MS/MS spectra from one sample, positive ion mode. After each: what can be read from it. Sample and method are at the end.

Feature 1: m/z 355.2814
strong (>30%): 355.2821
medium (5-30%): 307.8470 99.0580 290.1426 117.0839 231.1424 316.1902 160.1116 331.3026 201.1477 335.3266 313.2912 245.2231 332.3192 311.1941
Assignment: Best ion formula, uncertain: C21H39O4+. A better scan would help confirm this. Much of the strong signal is not assigned to this ion. Retention time: 7.3 min.

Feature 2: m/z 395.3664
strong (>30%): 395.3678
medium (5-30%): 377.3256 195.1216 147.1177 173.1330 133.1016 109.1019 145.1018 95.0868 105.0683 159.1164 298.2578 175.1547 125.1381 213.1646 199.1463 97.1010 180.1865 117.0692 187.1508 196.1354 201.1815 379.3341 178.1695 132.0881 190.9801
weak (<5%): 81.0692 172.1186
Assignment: Best ion formula, uncertain: C29H47+. Retention time: 7.3 min.

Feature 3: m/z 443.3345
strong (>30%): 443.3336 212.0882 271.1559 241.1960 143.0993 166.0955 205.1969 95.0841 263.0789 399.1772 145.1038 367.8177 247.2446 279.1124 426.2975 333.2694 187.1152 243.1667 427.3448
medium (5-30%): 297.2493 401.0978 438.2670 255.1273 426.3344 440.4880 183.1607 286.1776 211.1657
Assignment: Best ion formula, uncertain: C23H48NaO6+. This ion alone may not settle the call. Much of the strong signal is not assigned to this ion. Retention time: 7.3 min.

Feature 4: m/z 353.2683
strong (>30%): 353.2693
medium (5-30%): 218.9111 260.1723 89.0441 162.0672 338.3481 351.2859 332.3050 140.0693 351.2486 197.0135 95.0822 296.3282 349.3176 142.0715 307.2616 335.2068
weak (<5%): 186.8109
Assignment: Best ion formula, uncertain: C19H38NaO4+. This ion alone may not settle the call. Much of the strong signal is not assigned to this ion. Retention time: 7.4 min.

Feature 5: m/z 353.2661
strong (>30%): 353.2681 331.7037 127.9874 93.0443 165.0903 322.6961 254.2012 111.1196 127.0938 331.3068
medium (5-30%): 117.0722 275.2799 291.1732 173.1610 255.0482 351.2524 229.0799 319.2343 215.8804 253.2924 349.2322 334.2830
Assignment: The ion is C19H38NaO4+. This ion alone may not settle the call. Much of the strong signal is not assigned to this ion. Retention time: 7.4 min.

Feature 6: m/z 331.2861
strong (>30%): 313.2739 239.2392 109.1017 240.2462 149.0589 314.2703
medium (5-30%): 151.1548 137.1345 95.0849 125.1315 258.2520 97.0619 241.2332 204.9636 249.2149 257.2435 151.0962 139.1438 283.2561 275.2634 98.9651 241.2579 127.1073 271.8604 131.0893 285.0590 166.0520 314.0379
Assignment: Ion C19H39O4+, likely [M+H]+ of C19H38O4; structure open. Retention time: 7.4 min.

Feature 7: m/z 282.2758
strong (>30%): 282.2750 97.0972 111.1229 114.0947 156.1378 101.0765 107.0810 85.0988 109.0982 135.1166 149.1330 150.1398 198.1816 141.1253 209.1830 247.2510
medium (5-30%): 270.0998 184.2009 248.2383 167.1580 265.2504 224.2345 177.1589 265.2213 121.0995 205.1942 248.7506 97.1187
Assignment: Neutral losses: NH3 to 265.2504. Retention time: 7.4 min.

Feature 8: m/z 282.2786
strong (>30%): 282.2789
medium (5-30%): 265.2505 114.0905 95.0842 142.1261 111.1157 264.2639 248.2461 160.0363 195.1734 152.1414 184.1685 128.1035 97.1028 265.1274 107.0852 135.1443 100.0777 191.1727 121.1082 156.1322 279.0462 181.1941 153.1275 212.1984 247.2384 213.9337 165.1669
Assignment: Probably FA 18:1 amide, C18H35NO, as [M+H]+. Retention time: 7.5 min.

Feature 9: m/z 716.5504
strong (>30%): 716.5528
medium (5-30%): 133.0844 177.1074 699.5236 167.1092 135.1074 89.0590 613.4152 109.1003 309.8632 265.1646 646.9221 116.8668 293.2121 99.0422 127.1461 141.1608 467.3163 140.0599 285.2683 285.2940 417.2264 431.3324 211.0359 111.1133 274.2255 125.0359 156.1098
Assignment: Best ion formula, uncertain: C36H78NO12+. A better scan would help confirm this. Retention time: 7.5 min.

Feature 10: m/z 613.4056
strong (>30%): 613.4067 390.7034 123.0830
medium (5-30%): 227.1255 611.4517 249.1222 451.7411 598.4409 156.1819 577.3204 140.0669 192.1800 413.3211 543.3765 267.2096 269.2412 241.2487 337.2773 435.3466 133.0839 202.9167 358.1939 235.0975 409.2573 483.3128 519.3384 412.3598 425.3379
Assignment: Best ion formula, uncertain: C35H58NaO7+. This ion alone may not settle the call. Much of the strong signal is not assigned to this ion. Retention time: 7.5 min.

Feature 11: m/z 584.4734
strong (>30%): 584.4744 [precursor] 567.4474 [C30H63O9+ loss of NH3]
medium (5-30%): 133.0848 [C6H13O3+] 568.4461 [C29H62NO9+ loss of CH4] 329.3087 371.2238 [C16H35O9+] 309.1917 [C14H29O7+] 113.1349 89.0597 [C4H9O2+] 569.4382 177.1103 155.1781 [C11H23+] 239.1439 [C17H19O+] 372.2337 102.0662
weak (<5%): 265.1715 522.3918 329.2102 123.0830 197.2424 327.2905 89.0835 91.0740 [C4H11O2+] 97.1050 117.0916 [C6H13O2+] 232.1259 567.3759 177.1336
Assignment: Best ion formula, uncertain: C30H66NO9+. Estimated probability 0.74. Retention time: 7.6 min.

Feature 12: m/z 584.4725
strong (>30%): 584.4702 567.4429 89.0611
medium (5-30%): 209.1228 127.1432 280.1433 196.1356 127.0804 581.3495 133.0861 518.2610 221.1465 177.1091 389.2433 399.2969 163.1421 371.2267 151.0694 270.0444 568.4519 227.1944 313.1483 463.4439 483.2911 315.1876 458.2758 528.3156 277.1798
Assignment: Best ion formula, uncertain: C30H66NO9+. A better scan would help confirm this. Retention time: 7.6 min.

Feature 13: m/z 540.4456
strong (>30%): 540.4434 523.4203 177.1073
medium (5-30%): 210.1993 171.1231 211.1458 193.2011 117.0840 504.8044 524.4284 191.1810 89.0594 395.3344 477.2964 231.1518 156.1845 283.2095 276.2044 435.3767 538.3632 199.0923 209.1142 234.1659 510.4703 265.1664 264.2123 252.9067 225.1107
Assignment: The ion is C28H62NO8+. A better scan would help confirm this. Retention time: 7.6 min.

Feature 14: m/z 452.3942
strong (>30%): 435.3685 [C24H51O6+ loss of NH3] 133.0859
medium (5-30%): 452.3976 [precursor] 89.0604 436.3716 239.1509 437.3783 135.1144 221.1405 323.1214 219.1702 434.3602 205.1972 113.1407 141.1656 419.3530 127.1499 285.2812 99.1155 [C7H15+] 187.1454 259.2050 259.2403 217.1911 359.3615 385.2686 399.3247 137.0950 [C9H13O+] 413.3843
Assignment: Ion C24H54NO6+, likely [M+NH4]+ of C24H50O6; structure open. Likely class: Organooxygen compounds. A better scan would help confirm this. Estimated probability 0.93. Retention time: 7.6 min.
Possible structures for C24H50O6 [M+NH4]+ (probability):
- CCCCCCCCCCCCCCOCCOCCOCCOCCOCCO: 47%
- none of these: 53%

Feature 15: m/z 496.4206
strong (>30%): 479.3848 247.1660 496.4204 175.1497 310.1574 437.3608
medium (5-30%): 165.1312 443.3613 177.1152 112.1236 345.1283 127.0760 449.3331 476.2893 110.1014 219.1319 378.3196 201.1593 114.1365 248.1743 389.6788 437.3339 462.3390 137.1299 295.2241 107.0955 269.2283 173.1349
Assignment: Best ion formula, uncertain: C26H58NO7+. A better scan would help confirm this. Much of the strong signal is not assigned to this ion. Retention time: 7.6 min.

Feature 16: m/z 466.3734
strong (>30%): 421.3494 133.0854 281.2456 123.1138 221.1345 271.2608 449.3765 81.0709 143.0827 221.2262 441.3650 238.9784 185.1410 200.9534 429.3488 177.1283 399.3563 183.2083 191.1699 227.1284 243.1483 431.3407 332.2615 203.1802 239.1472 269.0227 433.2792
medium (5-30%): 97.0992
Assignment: Neutral losses: CH3NO to 421.3494. Low-mass fragments fit 81.0709 C6H9+. Retention time: 7.8 min.

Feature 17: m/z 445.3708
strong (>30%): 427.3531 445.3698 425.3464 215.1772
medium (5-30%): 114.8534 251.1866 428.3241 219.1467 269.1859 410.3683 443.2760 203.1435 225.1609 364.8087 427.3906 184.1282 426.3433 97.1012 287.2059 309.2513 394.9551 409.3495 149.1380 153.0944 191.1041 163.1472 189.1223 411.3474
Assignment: Neutral losses: 2 H2O to 409.3495. Low-mass fragments fit 97.1012 C7H13+. Retention time: 7.8 min.

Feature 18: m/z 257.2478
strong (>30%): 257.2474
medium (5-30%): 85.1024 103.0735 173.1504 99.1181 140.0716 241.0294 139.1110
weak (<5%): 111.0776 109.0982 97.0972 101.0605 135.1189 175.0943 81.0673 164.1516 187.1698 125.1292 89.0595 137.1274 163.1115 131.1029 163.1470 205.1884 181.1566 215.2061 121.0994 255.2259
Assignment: The ion is C16H33O2+. Retention time: 7.9 min.

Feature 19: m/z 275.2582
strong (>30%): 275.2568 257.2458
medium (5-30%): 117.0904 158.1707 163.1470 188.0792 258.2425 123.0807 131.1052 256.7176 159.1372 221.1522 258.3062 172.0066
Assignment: Best ion formula, uncertain: C16H35O3+. A better scan would help confirm this. Retention time: 7.9 min.

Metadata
MS platform: maXis
Run details: run type: blank; method: C18 positive ESI, maXis Q-TOF
Dataset: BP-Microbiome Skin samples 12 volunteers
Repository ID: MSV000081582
